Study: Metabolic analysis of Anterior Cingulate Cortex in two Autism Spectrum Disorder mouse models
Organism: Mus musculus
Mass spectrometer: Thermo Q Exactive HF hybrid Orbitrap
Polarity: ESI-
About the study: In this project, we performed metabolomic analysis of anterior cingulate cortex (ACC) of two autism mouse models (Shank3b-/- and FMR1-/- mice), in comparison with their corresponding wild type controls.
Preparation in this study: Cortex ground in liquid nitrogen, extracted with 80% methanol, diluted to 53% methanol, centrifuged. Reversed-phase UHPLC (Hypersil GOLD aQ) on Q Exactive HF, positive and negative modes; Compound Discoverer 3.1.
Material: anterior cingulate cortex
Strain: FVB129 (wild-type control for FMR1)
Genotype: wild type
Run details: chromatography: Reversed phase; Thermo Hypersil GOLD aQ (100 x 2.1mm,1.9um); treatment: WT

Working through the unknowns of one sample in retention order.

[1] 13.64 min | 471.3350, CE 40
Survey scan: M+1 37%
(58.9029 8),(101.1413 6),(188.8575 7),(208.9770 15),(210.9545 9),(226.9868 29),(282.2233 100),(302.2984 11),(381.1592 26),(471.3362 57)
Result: Candidate ion formulas, none certain: C27H43N4O3-, score 0.08. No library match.

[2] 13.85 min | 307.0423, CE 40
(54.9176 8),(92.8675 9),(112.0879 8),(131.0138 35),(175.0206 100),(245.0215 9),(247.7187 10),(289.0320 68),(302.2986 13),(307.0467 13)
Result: Neutral losses: H2O to 289.0320. No confident formula. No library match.

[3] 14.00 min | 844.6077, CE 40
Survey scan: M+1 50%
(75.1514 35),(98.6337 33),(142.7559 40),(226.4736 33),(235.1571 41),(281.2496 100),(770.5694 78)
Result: Ion formula probably C46H87NO10P-. This scan alone may not settle the call.

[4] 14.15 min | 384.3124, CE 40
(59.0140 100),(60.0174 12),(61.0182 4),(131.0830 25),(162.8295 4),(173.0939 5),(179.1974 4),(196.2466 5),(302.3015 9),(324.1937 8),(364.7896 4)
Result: Candidate ion formulas, none certain: C22H42NO4-, score 0.20. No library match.

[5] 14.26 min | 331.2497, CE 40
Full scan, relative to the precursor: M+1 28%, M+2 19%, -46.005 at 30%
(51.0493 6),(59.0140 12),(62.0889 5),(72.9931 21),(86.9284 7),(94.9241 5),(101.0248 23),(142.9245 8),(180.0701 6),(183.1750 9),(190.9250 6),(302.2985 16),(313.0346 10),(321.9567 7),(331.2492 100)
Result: Ion formula probably C18H35O5-. This scan alone may not settle the call.

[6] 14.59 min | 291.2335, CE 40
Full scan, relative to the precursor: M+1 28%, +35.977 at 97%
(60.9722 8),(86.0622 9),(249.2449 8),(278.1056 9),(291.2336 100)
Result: Ion formula probably C19H31O2-.

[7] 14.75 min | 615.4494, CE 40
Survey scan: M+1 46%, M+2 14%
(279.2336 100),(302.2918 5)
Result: Candidate ion formulas, none certain: C34H63O9-, score 0.76. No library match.

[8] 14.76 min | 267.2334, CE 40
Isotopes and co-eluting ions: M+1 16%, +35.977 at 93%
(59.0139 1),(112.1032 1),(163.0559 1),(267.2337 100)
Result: Ion formula probably C17H31O2-. Another ion of the same compound would help confirm this.

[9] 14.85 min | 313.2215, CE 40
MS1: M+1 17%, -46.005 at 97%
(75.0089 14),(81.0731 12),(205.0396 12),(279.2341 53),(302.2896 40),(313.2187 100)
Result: Neutral losses: H2S to 279.2341. No confident formula. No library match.

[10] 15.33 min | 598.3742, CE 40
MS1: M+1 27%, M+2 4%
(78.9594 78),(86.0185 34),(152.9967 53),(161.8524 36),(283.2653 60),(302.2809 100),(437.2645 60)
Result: Ion formula probably C28H57NO10P-. Another ion of the same compound would help confirm this.

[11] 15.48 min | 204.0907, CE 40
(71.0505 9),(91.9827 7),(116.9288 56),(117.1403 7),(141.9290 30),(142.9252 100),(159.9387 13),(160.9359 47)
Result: No confident formula. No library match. The spectrum may be mixed.

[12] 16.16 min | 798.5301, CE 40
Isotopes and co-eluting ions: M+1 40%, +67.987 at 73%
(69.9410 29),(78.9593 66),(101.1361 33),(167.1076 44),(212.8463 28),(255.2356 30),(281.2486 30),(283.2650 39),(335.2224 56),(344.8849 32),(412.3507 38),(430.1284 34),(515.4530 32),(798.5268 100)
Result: Ion formula probably C43H77NO10P-. Another ion of the same compound would help confirm this.

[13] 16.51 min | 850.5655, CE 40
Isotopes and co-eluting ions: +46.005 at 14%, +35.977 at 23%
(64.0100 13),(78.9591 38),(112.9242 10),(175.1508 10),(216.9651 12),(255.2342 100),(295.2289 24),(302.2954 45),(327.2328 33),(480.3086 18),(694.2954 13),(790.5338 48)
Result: Probably PC 38:6, C46H80NO8P, as [M+HCOO]-. Estimated probability 0.78.
Peaks: 78.9591 O3P-; 255.2342 C16H31O2-; 295.2289 C18H31O3-; 327.2328 C22H31O2-

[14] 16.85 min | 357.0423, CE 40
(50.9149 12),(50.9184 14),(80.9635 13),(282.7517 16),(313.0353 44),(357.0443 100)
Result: Reads as inorganic or metal-containing ion. Estimated probability 0.65.
